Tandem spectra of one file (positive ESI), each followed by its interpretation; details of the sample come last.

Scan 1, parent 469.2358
strong (>30%): 177.057 290.150 [C15H20N3O3+ (C6H13NO5 lost)] 307.179 469.230 [C21H33N4O8+ precursor]
medium (5-30%): 114.102 [C5H12N3+] 145.031 178.060 248.133 265.154 [C14H21N2O3+] 291.146 308.183 331.179 349.186 433.211 [C21H29N4O6+ (2 H2O lost)] 467.209
weak (<5%): 131.132 144.067 247.148 249.142 257.166 258.149 292.150 309.187 332.173 350.189 373.193 374.185 379.199 [C18H27N4O5+ (C3H6O3 lost)] 434.201 451.214 452.210
Identity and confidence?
C21H33N4O8+; most likely C21H32N4O8 as [M+H]+. No structure assigned. RT 1.5 min.

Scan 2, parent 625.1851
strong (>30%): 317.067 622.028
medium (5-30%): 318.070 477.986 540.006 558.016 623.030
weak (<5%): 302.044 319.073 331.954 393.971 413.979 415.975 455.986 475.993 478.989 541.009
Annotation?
Ion formula C28H33O16+; adduct and structure open. Some main peaks are unassigned, so the spectrum may be mixed. RT 2.5 min.

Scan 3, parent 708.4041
strong (>30%): 124.114 [C8H14N+] 442.331 [C28H44NO3+]
medium (5-30%): 96.080 [C6H10N+] 142.124 [C8H16NO+] 238.147 [C13H20NO3+] 443.336 444.345 [C28H46NO3+] 445.345 [C32H45O+] 460.343 [C28H46NO4+] 461.345 708.393 [C37H58NO12+ precursor]
weak (<5%): 93.069 125.119 140.108 239.156 374.265 664.410
Annotation?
Best ion formula, uncertain: C37H58NO12+. RT 3.4 min.

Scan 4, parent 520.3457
strong (>30%): 184.076 [C12H10NO+]
medium (5-30%): 104.106 [C5H14NO+] 125.000 [C2H6O4P+] 185.081 502.329 [C26H49NO6P+ (H2O lost)] 520.340 [C26H51NO7P+ precursor]
weak (<5%): 105.111 166.062 258.115 [C15H16NO3+] 337.280 443.255 503.335
What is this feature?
C26H51NO7P+; most likely C26H50NO7P as [M+H]+. No structure assigned. Class: Glycerophospholipids. RT 5.1 min.

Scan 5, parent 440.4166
strong (>30%): 283.265 [C18H35O2+ (C9H19NO lost)] 340.324 [C21H42NO2+ (C6H12O lost)] 341.325
medium (5-30%): 123.119 207.170 224.158 226.142 239.234 [C16H31O+] 284.273 300.294 301.294 366.342 396.085
What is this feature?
C27H54NO3+; most likely C27H53NO3 as [M+H]+. No structure assigned. RT 6.2 min.
Candidates for C27H53NO3 [M+H]+, with the chance of each: 22% CCCCCCCCCCCCCCCC(=O)OCCN1C(C)(C)CC(O)CC1(C)C (in silico); 78% other

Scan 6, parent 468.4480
strong (>30%): 311.299 368.353 [C23H46NO2+ (C6H12O lost)] 468.441 [C29H58NO3+ precursor]
medium (5-30%): 102.090 [C5H12NO+] 312.297 328.324 [C20H42NO2+ (C9H16O lost)] 329.328 369.360 370.351 [C26H44N+ (C3H14O3 lost)]
weak (<5%): 123.117 188.123 313.314 325.211
Which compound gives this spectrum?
Tentatively CCCCCCCCCCCCCCCCCC(=O)OCCN1C(C)(C)CC(O)CC1(C)C or a related isomer (C29H57NO3, [M+H]+). RT 6.8 min.
Candidates for C29H57NO3 [M+H]+, with the chance of each: 68% CCCCCCCCCCCCCCCCCC(=O)OCCN1C(C)(C)CC(O)CC1(C)C; 32% other

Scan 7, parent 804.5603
strong (>30%): 146.983 599.505 600.510 621.484 622.488
medium (5-30%): 95.081 245.228 [C18H29+] 263.240 [C18H31O+] 290.217 465.235 502.328 601.505 623.488 624.465 745.477 [C41H71NaO8P+ (C3H9N lost)] 746.478 [C40H70NNaO8P+ (C4H10 lost)] 804.550 [C44H80NNaO8P+ precursor]
weak (<5%): 86.100 91.053 93.067 105.069 121.100 123.120 124.998 133.098 147.120 163.019 264.238 319.270 336.243 364.258 439.220 443.256 503.330 515.352 747.493 [C41H73NaO8P+ (C3H7N lost)]
What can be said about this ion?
C44H80NNaO8P+; most likely C44H80NO8P as [M+Na]+. No structure assigned. Class: Glycerophospholipids. A better scan would help confirm this. RT 7.3 min.

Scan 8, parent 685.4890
strong (>30%): 313.272 [C19H37O3+] 573.486 574.488 575.498
medium (5-30%): 91.052 [C7H7+] 93.067 95.084 [C7H11+] 105.066 107.085 [C8H11+] 113.002 135.125 169.024 179.139 239.238 [C16H31O+] 261.222 [C18H29O+] 314.283 317.245 [C21H33O2+] 318.247 331.259 [C22H35O2+] 335.264 337.274 [C21H37O3+] 576.494 683.490
weak (<5%): 173.137 187.149 257.253 262.224 263.235 272.130 303.271 [C21H35O+] 336.262 341.181 570.610 600.949 609.480 628.452
What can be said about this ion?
Tentatively CCC=CCC=CCC=CCCCCCCCC(=O)OC(COC(=O)CCCCCCCCCCCCCCC)COP(=O)(O)OC or a related isomer (C38H69O8P, [M+H]+). Class: Glycerophospholipids. RT 8.2 min.
Candidates for C38H69O8P [M+H]+, with the chance of each: 57% CCC=CCC=CCC=CCCCCCCCC(=O)OC(COC(=O)CCCCCCCCCCCCCCC)COP(=O)(O)OC; 4% CCC=CCC=CCC=CCCCCCCCCCC(=O)OC(COC(=O)CCCCCCCCCCCCC)COP(=O)(O)OC; 39% other

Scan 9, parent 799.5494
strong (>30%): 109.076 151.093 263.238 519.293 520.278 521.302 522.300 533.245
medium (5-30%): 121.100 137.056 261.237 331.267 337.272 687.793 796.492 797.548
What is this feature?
Best ion formula, uncertain: C44H80O10P+. RT 8.5 min.

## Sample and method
The study covers: Solanum lycopersicum, Capsicum annuum, Solanum umbelliferum
Mass spectrometer: micrOTOF-Q II
Material: stem
Extract: ethyl acetate:methanol:water 2:2:1
Data set: 3D Nightshades MTQ
